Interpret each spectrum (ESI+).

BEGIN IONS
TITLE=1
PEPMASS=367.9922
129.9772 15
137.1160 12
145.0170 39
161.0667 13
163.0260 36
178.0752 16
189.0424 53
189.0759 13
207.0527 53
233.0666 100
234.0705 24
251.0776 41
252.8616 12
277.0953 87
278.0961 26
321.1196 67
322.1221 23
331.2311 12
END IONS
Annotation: No confident match or formula. Retention time: 1.4 min.

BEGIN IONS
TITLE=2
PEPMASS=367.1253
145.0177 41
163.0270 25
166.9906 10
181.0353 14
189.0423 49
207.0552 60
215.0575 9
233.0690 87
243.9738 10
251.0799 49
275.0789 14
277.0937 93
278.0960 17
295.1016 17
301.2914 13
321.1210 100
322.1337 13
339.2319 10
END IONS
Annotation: Candidate ion formulas, none certain: C18H18F3N2O3+ (score 0.35, explains 81%). Losses from the precursor: CH2O2 to 321.1210. Retention time: 1.9 min.

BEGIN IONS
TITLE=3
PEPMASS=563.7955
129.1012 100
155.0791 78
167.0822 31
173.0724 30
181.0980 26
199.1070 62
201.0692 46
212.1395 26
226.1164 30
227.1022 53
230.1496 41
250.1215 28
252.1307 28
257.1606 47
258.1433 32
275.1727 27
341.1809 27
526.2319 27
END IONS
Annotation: Not annotated. Retention time: 3.3 min.

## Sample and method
Species: Homo sapiens
Instrument: maXis
Preparation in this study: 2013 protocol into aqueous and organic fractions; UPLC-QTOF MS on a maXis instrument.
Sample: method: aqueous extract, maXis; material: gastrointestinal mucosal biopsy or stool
Study: Human dataset
Keywords: Human, Gastrointestinal tract
